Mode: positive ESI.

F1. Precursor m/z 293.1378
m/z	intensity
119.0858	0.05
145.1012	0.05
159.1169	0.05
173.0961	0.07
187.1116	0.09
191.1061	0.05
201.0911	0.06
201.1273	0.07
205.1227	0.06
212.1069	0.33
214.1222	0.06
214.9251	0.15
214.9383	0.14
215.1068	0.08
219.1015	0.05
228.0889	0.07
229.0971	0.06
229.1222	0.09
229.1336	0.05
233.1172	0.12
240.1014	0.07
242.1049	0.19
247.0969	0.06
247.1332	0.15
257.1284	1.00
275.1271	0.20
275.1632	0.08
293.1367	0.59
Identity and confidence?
Neutral losses: H2O to 275.1271, CH2O2 to 247.1332, C2H4O2 to 233.1172. Fragments with one fitting formula: 159.1169 C12H15+, 119.0858 C9H11+. RT = 332 s

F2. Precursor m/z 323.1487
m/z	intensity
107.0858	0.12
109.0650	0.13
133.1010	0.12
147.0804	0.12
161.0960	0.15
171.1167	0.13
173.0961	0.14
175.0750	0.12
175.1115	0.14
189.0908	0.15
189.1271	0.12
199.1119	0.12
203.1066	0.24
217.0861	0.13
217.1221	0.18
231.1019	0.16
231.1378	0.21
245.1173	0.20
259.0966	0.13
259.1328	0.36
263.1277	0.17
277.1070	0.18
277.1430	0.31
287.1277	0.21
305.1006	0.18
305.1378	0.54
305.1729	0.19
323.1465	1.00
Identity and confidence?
Neutral losses: H2O to 305.1378, 2 H2O to 287.1277, CH2O2 to 277.1430, CH2O2 + H2O to 259.1328. Fragments with one fitting formula: 171.1167 C13H15+, 161.0960 C11H13O+, 133.1010 C10H13+, 109.0650 C7H9O+, 107.0858 C8H11+. RT = 334 s

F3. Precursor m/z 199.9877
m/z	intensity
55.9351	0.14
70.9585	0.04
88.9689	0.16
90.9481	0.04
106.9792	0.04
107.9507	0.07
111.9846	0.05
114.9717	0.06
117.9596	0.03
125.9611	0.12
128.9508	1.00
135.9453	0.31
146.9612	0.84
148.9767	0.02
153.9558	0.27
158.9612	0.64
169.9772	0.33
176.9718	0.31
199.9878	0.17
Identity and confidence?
Reads as inorganic or metal-containing ion. (p = 0.80). RT = 336 s

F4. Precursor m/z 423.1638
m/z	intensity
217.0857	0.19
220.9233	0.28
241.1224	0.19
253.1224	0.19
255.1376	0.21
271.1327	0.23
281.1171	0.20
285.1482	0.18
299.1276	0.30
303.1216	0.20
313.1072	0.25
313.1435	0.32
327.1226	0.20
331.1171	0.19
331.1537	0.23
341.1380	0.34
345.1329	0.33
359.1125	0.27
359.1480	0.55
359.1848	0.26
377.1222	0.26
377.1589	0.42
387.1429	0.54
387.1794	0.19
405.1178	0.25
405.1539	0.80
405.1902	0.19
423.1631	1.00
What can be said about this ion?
Likely formula C21H26O9 ([M+H]+, ion C21H27O9+). (p = 0.89). RT = 337 s.
Peaks: 217.0857: C13H13O3+ | 241.1224: C16H17O2+ | 253.1224: C17H17O2+ | 255.1376: C17H19O2+ | 271.1327: C17H19O3+ | 281.1171: C18H17O3+ | 285.1482: C18H21O3+ | 299.1276: C18H19O4+ | 313.1072: C18H17O5+ | 313.1435: C19H21O4+ | 327.1226: C19H19O5+ loss of C2H8O4 | 331.1537: C19H23O5+ loss of C2H4O4 | 341.1380: C20H21O5+ loss of CH6O4 | 345.1329: C19H21O6+ loss of C2H6O3 | 359.1125: C19H19O7+ loss of C2H8O2 | 377.1589: C20H25O7+ loss of CH2O2 | 405.1539: C21H25O8+ loss of H2O | 423.1631: C21H27O9+ precursor

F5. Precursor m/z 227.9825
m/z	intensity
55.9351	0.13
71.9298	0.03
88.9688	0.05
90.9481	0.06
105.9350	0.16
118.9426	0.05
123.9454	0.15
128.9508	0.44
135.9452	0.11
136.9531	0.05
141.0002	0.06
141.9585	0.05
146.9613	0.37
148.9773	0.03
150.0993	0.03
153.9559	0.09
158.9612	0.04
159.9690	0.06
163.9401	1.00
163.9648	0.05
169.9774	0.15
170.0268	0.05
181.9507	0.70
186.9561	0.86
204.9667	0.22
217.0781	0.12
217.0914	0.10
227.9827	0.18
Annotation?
Reads as inorganic or metal-containing ion. (p = 0.80). RT = 344 s

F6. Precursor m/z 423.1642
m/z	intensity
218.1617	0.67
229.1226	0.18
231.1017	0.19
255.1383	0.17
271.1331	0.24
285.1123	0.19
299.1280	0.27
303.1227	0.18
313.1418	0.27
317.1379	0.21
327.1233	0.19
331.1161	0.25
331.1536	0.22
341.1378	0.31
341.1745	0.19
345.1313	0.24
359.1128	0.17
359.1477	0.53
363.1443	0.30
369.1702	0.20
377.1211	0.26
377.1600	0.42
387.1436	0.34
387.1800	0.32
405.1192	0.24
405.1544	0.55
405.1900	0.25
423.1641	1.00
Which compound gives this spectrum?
Tentative composition C21H27O9+. (p = 0.83). RT = 345 s.
Peaks: 229.1226: C15H17O2+ | 231.1017: C14H15O3+ | 255.1383: C17H19O2+ | 271.1331: C17H19O3+ | 285.1123: C17H17O4+ | 299.1280: C18H19O4+ | 303.1227: C17H19O5+ | 317.1379: C18H21O5+ | 327.1233: C19H19O5+ loss of C2H8O4 | 331.1536: C19H23O5+ loss of C2H4O4 | 359.1128: C19H19O7+ loss of C2H8O2 | 363.1443: C19H23O7+ loss of C2H4O2 | 377.1600: C20H25O7+ loss of CH2O2 | 387.1436: C21H23O7+ loss of 2 H2O | 405.1544: C21H25O8+ loss of H2O | 423.1641: C21H27O9+ precursor

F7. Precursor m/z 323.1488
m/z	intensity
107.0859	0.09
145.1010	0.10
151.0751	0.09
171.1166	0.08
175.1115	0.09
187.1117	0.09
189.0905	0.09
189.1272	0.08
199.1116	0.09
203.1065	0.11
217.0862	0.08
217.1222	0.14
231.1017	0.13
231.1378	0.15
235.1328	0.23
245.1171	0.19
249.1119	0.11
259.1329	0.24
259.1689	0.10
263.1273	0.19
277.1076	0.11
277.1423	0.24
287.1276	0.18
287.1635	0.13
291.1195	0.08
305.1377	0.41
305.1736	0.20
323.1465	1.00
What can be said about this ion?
Neutral losses: 2 H2O to 287.1276, C2H6O to 277.1076, C2H4O2 to 263.1273, CH2O2 + H2O to 259.1329. Fragments with one fitting formula: 171.1166 C13H15+, 145.1010 C11H13+, 107.0859 C8H11+. RT = 349 s

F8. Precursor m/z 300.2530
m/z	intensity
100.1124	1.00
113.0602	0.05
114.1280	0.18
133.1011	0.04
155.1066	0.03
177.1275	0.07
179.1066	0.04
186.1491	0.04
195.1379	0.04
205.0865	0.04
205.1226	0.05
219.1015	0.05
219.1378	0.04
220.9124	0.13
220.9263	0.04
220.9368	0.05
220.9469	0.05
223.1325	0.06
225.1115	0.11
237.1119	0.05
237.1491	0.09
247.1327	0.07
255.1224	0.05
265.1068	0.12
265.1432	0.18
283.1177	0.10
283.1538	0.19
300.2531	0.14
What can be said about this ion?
Tentative composition C17H34NO3+. (p = 0.65). RT = 349 s.
Peaks: 100.1124: C6H14N+ | 113.0602: C6H9O2+ | 114.1280: C7H16N+ | 186.1491: C10H20NO2+ | 300.2531: C17H34NO3+ precursor

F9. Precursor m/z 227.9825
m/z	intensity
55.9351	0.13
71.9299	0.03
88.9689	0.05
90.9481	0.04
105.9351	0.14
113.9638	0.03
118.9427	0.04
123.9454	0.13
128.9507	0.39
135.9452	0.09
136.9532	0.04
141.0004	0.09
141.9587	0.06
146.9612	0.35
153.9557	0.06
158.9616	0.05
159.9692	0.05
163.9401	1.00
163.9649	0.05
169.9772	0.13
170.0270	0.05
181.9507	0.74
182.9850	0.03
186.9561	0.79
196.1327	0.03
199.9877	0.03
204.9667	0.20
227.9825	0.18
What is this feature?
Reads as inorganic or metal-containing ion. (p = 0.80). RT = 350 s

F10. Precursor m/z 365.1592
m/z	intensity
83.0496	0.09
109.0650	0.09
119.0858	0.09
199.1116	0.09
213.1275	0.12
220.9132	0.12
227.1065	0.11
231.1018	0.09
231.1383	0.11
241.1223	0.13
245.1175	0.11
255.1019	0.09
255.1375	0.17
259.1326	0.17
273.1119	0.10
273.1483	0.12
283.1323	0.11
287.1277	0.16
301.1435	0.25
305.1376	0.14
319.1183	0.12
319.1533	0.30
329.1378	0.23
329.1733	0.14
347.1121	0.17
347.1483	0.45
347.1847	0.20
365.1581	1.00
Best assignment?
Likely formula C19H24O7 ([M+H]+, ion C19H25O7+). (p = 0.91). RT = 356 s.
Peaks: 83.0496: C5H7O+ | 109.0650: C7H9O+ | 119.0858: C9H11+ | 199.1116: C14H15O+ | 213.1275: C15H17O+ | 227.1065: C15H15O2+ | 231.1018: C14H15O3+ | 231.1383: C15H19O2+ | 241.1223: C16H17O2+ | 245.1175: C15H17O3+ | 255.1019: C16H15O3+ | 255.1375: C17H19O2+ | 259.1326: C16H19O3+ | 273.1119: C16H17O4+ loss of C3H8O3 | 273.1483: C17H21O3+ loss of C2H4O4 | 283.1323: C18H19O3+ loss of CH6O4 | 287.1277: C17H19O4+ loss of C2H6O3 | 301.1435: C18H21O4+ loss of CH2O2 + H2O | 319.1183: C17H19O6+ loss of C2H6O | 329.1378: C19H21O5+ loss of 2 H2O | 365.1581: C19H25O7+ precursor

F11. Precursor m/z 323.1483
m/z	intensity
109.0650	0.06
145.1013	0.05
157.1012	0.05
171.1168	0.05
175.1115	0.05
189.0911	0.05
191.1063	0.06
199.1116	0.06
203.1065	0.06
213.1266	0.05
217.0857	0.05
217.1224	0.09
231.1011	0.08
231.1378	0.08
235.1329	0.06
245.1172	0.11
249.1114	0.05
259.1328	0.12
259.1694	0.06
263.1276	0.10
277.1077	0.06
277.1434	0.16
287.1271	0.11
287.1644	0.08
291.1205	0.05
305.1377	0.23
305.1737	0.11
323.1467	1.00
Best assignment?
Neutral losses: H2O to 305.1377, 2 H2O to 287.1271, CH2O2 to 277.1434, CH2O2 + H2O to 259.1328. Fragments with one fitting formula: 171.1168 C13H15+, 157.1012 C12H13+, 145.1013 C11H13+, 109.0650 C7H9O+. RT = 358 s

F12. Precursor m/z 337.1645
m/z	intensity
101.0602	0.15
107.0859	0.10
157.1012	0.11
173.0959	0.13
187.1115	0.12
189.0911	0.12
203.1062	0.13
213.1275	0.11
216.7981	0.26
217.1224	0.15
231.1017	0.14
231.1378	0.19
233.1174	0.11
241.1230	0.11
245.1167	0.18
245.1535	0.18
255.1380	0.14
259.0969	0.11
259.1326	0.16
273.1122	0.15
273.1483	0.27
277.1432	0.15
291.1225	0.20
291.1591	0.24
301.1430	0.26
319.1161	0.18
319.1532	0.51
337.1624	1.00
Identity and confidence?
Neutral losses: 2 H2O to 301.1430, CH2O2 to 291.1591, C2H6O to 291.1225, CH2O2 + H2O to 273.1483. Fragments with one fitting formula: 173.0959 C12H13O+, 157.1012 C12H13+, 107.0859 C8H11+, 101.0602 C5H9O2+. RT = 359 s

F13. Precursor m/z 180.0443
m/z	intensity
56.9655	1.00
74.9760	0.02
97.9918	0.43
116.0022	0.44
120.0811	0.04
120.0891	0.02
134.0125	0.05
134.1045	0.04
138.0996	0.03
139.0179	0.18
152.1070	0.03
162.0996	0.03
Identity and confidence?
Reads as calcium adduct ion (CaC6H10N3O+). (p = 0.77). RT = 362 s

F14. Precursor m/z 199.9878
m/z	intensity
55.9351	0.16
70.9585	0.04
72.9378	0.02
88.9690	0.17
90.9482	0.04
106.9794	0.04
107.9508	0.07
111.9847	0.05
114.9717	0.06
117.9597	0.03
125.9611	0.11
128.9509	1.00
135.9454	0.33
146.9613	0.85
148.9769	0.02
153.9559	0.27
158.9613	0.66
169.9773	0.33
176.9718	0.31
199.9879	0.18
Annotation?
Reads as inorganic or metal-containing ion. (p = 0.80). RT = 362 s

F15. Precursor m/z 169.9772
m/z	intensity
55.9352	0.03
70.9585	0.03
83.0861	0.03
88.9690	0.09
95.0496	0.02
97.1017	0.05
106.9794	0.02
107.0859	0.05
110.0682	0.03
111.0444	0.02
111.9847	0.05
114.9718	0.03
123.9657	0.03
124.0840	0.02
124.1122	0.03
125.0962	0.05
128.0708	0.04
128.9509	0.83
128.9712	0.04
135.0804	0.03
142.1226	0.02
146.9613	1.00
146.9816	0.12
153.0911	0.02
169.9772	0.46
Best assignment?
Reads as inorganic or metal-containing ion. (p = 0.80). RT = 363 s

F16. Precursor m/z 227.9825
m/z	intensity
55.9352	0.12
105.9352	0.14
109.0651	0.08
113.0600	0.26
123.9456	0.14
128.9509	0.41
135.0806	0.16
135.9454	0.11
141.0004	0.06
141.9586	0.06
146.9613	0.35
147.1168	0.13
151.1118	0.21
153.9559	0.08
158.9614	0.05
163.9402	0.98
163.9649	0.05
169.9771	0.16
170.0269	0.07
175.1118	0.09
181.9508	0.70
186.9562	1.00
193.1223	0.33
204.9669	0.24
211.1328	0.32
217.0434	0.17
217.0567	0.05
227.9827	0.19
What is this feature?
Reads as inorganic or metal-containing ion. (p = 0.80). RT = 364 s

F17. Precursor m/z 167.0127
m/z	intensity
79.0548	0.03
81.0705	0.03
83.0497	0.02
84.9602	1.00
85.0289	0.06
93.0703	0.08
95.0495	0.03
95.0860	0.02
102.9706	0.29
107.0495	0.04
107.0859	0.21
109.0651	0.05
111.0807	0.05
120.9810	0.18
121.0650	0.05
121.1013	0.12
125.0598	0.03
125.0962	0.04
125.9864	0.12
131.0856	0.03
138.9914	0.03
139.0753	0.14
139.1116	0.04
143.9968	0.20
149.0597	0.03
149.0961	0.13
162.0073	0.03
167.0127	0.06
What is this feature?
Reads as calcium adduct ion (CaC5H7N2O2+). (p = 0.54). RT = 367 s

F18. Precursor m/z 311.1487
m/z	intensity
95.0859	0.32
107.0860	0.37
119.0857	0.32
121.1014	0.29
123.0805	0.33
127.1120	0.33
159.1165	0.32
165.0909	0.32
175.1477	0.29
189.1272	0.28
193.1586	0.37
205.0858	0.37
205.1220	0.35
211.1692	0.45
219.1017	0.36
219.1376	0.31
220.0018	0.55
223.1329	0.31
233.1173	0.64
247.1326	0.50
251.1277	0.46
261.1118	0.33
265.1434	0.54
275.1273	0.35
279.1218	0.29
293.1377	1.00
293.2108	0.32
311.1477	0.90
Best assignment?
Likely formula C16H22O6 ([M+H]+, ion C16H23O6+). (p = 0.87). RT = 368 s.
Peaks: 95.0859: C7H11+ | 107.0860: C8H11+ | 119.0857: C9H11+ | 121.1014: C9H13+ | 123.0805: C8H11O+ | 127.1120: C8H15O+ | 159.1165: C12H15+ | 165.0909: C10H13O2+ | 175.1477: C13H19+ | 189.1272: C13H17O+ | 193.1586: C13H21O+ | 205.0858: C12H13O3+ | 205.1220: C13H17O2+ | 211.1692: C13H23O2+ loss of C3O4 | 219.1017: C13H15O3+ loss of C3H8O3 | 219.1376: C14H19O2+ loss of C2H4O4 | 223.1329: C13H19O3+ loss of C3H4O3 | 233.1173: C14H17O3+ loss of C2H6O3 | 247.1326: C15H19O3+ loss of CH2O2 + H2O | 251.1277: C14H19O4+ loss of C2H4O2 | 261.1118: C15H17O4+ loss of CH6O2 | 265.1434: C15H21O4+ loss of CH2O2 | 275.1273: C16H19O4+ loss of 2 H2O | 311.1477: C16H23O6+ precursor

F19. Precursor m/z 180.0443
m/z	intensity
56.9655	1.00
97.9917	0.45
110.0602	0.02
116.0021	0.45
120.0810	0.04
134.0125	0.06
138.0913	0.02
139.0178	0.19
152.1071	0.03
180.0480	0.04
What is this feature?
Reads as calcium adduct ion (CaC6H10N3O+). (p = 0.90). RT = 369 s

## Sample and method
Organism listed for the study: Synechococcus and Environmental
Instrument: Q-Exactive HF
Study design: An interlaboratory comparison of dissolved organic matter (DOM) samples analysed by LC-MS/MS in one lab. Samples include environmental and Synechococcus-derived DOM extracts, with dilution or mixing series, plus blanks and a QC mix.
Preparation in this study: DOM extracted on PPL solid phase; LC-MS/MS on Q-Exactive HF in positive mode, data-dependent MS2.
Method: Q-Exactive HF, positive mode, MS2
Project: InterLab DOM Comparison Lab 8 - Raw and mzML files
